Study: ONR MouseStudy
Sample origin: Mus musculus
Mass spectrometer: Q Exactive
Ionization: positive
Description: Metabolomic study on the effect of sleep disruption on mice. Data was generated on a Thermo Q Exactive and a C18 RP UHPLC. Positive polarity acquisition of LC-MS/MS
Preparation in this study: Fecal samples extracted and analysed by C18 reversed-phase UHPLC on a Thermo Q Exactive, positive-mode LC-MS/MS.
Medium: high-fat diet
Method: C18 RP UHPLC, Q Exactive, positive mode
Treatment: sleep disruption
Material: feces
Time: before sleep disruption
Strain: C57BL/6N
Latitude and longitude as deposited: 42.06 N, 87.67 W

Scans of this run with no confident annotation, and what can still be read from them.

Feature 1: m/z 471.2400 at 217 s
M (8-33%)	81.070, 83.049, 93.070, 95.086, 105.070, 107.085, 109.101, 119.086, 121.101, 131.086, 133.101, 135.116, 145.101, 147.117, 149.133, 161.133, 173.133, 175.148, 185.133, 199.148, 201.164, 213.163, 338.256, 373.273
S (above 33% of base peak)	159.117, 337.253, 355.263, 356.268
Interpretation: Best ion formula, uncertain: C24H39O7S+. Likely class: Steroids and steroid derivatives. Estimated probability 0.74.
Peaks: 373.273 C24H37O3+ | 213.163 C16H21+ | 201.164 C15H21+ | 199.148 C15H19+ | 185.133 C14H17+ | 175.148 C13H19+ | 173.133 C13H17+ | 161.133 C12H17+ | 159.117 C12H15+ | 149.133 C11H17+ | 147.117 C11H15+ | 145.101 C11H13+ | 135.116 C10H15+ | 133.101 C10H13+ | 131.086 C10H11+ | 121.101 C9H13+ | 119.086 C9H11+ | 109.101 C8H13+ | 107.085 C8H11+ | 105.070 C8H9+ | 95.086 C7H11+ | 93.070 C7H9+ | 83.049 C5H7O+ | 81.070 C6H9+

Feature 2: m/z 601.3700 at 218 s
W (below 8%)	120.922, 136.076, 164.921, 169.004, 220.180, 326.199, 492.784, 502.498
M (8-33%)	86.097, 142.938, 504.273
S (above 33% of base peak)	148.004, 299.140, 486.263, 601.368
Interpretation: Low-mass fragments fit 136.076 C8H10NO+, 86.097 C5H12N+.

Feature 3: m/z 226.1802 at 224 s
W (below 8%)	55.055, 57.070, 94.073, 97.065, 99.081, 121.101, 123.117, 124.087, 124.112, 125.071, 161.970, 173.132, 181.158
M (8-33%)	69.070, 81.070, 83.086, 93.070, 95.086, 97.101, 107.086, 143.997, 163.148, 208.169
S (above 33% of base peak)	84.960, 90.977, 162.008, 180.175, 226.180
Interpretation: The ion is C13H24NO2+. This scan alone may not settle the call.

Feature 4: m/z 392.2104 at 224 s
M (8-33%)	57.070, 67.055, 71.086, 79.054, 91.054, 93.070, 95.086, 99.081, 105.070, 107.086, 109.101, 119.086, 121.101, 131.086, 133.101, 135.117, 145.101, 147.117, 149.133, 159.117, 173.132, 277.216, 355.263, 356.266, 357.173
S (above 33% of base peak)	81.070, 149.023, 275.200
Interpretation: Likely formula C18H30O6S ([M+NH4]+, ion C18H34NO6S+). Estimated probability 0.71.
Peaks: 357.173 C18H29O5S+ | 173.132 C13H17+ | 159.117 C12H15+ | 149.133 C11H17+ | 149.023 C8H5O3+ | 147.117 C11H15+ | 145.101 C11H13+ | 135.117 C10H15+ | 133.101 C10H13+ | 131.086 C10H11+ | 121.101 C9H13+ | 119.086 C9H11+ | 109.101 C8H13+ | 107.086 C8H11+ | 105.070 C8H9+ | 99.081 C6H11O+ | 95.086 C7H11+ | 93.070 C7H9+ | 91.054 C7H7+ | 81.070 C6H9+ | 79.054 C6H7+ | 71.086 C5H11+ | 67.055 C5H7+ | 57.070 C4H9+

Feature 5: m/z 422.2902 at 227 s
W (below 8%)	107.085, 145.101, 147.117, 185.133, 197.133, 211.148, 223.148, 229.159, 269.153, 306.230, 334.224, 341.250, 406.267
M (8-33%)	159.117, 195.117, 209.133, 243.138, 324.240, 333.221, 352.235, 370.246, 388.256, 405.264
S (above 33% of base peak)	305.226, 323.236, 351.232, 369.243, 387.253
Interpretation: Tentatively 3a-7,12-diketo-cholanic-acid, CC(CCC(=O)O)C1CCC2C3C(=O)CC4CC(O)CCC4(C)C3CC(=O)C12C or a related isomer (C24H36O5, [M+NH4]+). Likely class: Steroids and steroid derivatives. Estimated probability 0.65.
Structure candidates for C24H36O5 [M+NH4]+, most likely first: 0.34 3a-7,12-diketo-cholanic-acid, CC(CCC(=O)O)C1CCC2C3C(=O)CC4CC(O)CCC4(C)C3CC(=O)C12C | 0.05 3alpha-Hydroxy-1,7-dioxo-5beta-cholan-24-oic Acid, CC(CCC(=O)O)C1CCC2C3C(=O)CC4CC(O)CC(=O)C4(C)C3CCC12C | 0.03 CC(CCC(=O)O)C1CCC2C3CC(=O)C4CC(=O)CCC4(C)C3CC(O)C12C | 0.58 other
Peaks: 405.264 C24H37O5+ | 387.253 C24H35O4+ | 369.243 C24H33O3+ | 351.232 C24H31O2+ | 333.221 C24H29O+ | 323.236 C23H31O+ | 305.226 C23H29+ | 229.159 C16H21O+ | 223.148 C17H19+ | 211.148 C16H19+ | 209.133 C16H17+ | 197.133 C15H17+ | 195.117 C15H15+ | 185.133 C14H17+ | 159.117 C12H15+ | 147.117 C11H15+ | 145.101 C11H13+ | 107.085 C8H11+

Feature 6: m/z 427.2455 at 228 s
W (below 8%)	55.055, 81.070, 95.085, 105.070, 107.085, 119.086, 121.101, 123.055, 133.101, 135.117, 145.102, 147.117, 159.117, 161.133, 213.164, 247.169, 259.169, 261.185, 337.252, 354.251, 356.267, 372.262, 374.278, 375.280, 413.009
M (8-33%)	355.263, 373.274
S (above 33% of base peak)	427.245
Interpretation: The ion is C24H36NaO5+. This ion alone may not settle the call.

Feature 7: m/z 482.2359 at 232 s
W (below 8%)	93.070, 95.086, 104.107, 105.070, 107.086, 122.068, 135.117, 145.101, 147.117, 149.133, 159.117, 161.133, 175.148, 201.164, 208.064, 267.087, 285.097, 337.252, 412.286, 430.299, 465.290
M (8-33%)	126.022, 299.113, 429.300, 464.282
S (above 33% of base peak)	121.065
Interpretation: Low-mass fragments fit 161.133 C12H17+, 159.117 C12H15+, 145.101 C11H13+, 104.107 C5H14NO+.

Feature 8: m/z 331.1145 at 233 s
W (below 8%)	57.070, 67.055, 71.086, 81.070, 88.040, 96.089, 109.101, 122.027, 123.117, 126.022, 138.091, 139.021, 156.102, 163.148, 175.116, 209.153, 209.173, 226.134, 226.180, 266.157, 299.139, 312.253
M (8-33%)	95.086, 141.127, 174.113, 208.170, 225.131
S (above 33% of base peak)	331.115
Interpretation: The ion is C16H20NaO6+. This ion alone may not settle the call.

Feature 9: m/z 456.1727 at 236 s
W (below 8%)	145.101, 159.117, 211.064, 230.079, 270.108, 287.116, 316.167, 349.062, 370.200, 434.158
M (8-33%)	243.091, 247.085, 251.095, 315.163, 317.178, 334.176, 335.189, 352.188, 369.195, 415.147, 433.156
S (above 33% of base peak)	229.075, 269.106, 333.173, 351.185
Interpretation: Tentative formulas, best first: C20H31N3O5PS+ (89% of fragment height). Low-mass fragments fit 145.101 C11H13+.

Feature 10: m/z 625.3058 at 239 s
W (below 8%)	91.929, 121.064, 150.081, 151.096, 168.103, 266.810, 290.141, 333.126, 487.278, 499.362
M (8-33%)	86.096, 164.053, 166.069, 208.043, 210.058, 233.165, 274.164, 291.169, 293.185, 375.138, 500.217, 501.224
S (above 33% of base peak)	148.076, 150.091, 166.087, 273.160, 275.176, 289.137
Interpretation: Likely formula C33H44N4O6S ([M+H]+, ion C33H45N4O6S+). Likely class: Tetrapyrroles and derivatives. Estimated probability 0.74.
Peaks: 375.138 C19H23N2O4S+ | 293.185 C16H25N2O3+ | 291.169 C16H23N2O3+ | 289.137 C16H21N2OS+ | 275.176 C16H23N2O2+ | 273.160 C16H21N2O2+ | 233.165 C14H21N2O+ | 210.058 C10H12NO2S+ | 208.043 C10H10NO2S+ | 166.087 C9H12NO2+ | 166.069 C9H12NS+ | 164.053 C9H10NS+ | 150.091 C9H12NO+ | 148.076 C9H10NO+ | 86.096 C5H12N+

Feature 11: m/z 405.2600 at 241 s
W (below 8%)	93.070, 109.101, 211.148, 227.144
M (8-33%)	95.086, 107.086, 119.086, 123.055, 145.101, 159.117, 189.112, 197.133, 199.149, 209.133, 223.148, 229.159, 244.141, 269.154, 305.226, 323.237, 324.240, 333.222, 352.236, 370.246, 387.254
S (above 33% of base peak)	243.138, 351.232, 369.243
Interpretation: Low-mass fragments fit 159.117 C12H15+, 145.101 C11H13+, 119.086 C9H11+, 109.101 C8H13+, 107.086 C8H11+, 95.086 C7H11+, 93.070 C7H9+.

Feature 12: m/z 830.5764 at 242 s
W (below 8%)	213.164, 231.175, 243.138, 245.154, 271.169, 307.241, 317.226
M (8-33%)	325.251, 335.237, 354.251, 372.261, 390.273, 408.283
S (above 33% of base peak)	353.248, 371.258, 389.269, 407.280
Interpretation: Likely 3-Dehydrocholic acid, CC(CCC(=O)O)C1CCC2C3C(O)CC4CC(=O)CCC4(C)C3CC(O)C12C or a close isomer (C24H38O5, [2M+NH4]+). Likely class: Steroids and steroid derivatives. This ion alone may not settle the call. Estimated probability 0.79.
Peaks: 407.280 C24H39O5+ | 389.269 C24H37O4+ | 371.258 C24H35O3+ | 353.248 C24H33O2+ | 335.237 C24H31O+ | 325.251 C23H33O+ | 317.226 C24H29+ | 307.241 C23H31+ | 271.169 C18H23O2+ | 245.154 C16H21O2+ | 243.138 C16H19O2+ | 231.175 C16H23O+ | 213.164 C16H21+

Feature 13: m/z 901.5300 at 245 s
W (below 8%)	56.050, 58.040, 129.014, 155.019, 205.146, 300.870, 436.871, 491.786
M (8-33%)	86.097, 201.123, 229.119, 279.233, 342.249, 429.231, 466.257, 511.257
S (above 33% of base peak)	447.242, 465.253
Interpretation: Low-mass fragments fit 86.097 C5H12N+, 56.050 C3H6N+.

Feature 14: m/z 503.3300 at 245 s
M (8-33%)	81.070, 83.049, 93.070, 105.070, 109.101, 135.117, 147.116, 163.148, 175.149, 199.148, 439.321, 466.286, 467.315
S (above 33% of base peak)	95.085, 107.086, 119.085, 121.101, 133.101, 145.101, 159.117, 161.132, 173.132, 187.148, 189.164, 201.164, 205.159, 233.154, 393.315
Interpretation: Tentative formulas, best first: C29H47N2O3S+ (96% of fragment height). Low-mass fragments fit 173.132 C13H17+, 163.148 C12H19+, 161.132 C12H17+, 159.117 C12H15+, 147.116 C11H15+, 145.101 C11H13+, 135.117 C10H15+, 133.101 C10H13+, 121.101 C9H13+, 119.085 C9H11+, 109.101 C8H13+, 107.086 C8H11+, 105.070 C8H9+, 95.085 C7H11+, 93.070 C7H9+, 83.049 C5H7O+, 81.070 C6H9+.

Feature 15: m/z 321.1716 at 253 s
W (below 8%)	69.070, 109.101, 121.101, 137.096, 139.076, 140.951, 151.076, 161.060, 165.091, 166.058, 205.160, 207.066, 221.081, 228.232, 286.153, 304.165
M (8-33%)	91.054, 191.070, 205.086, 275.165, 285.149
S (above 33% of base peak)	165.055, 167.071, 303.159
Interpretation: Likely formula C18H24O5 ([M+H]+, ion C18H25O5+). Estimated probability 0.76.
Peaks: 303.159 C18H23O4+ | 285.149 C18H21O3+ | 275.165 C17H23O3+ | 221.081 C12H13O4+ | 207.066 C11H11O4+ | 205.086 C12H13O3+ | 191.070 C11H11O3+ | 167.071 C9H11O3+ | 165.091 C10H13O2+ | 165.055 C9H9O3+ | 161.060 C10H9O2+ | 151.076 C9H11O2+ | 137.096 C9H13O+ | 121.101 C9H13+ | 109.101 C8H13+ | 91.054 C7H7+

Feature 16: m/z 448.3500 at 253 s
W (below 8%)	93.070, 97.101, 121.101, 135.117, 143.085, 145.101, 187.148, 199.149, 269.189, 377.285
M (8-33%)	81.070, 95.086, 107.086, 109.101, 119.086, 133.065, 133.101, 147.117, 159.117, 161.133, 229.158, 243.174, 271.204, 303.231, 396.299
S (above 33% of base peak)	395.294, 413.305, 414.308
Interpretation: Low-mass fragments fit 161.133 C12H17+, 159.117 C12H15+, 147.117 C11H15+, 145.101 C11H13+, 143.085 C11H11+, 135.117 C10H15+, 133.101 C10H13+, 121.101 C9H13+, 119.086 C9H11+, 109.101 C8H13+, 107.086 C8H11+, 97.101 C7H13+, 95.086 C7H11+, 93.070 C7H9+, 81.070 C6H9+.

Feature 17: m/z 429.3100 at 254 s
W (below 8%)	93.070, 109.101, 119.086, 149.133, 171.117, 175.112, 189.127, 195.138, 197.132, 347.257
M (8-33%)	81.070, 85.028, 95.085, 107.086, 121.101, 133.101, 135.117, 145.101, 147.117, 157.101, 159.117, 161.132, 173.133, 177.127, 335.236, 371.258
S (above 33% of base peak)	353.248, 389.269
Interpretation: Low-mass fragments fit 173.133 C13H17+, 171.117 C13H15+, 161.132 C12H17+, 159.117 C12H15+, 157.101 C12H13+, 149.133 C11H17+, 147.117 C11H15+, 145.101 C11H13+, 135.117 C10H15+, 133.101 C10H13+, 121.101 C9H13+, 119.086 C9H11+, 109.101 C8H13+, 107.086 C8H11+, 95.085 C7H11+, 93.070 C7H9+, 85.028 C4H5O2+, 81.070 C6H9+.

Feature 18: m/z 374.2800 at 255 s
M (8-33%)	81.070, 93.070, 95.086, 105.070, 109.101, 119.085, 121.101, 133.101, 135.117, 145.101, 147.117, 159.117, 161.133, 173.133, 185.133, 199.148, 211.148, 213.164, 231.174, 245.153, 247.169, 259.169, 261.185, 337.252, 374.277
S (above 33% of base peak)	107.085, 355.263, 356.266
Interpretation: Low-mass fragments fit 173.133 C13H17+, 161.133 C12H17+, 159.117 C12H15+, 147.117 C11H15+, 145.101 C11H13+, 135.117 C10H15+, 133.101 C10H13+, 121.101 C9H13+, 119.085 C9H11+, 109.101 C8H13+, 107.085 C8H11+, 105.070 C8H9+, 95.086 C7H11+, 93.070 C7H9+, 81.070 C6H9+.

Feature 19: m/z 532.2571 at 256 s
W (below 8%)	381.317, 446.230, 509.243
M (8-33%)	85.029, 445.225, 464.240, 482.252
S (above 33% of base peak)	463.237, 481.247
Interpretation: Tentative formulas, best first: C25H42NO9S+ (87% of fragment height). Low-mass fragments fit 85.029 C4H5O2+.
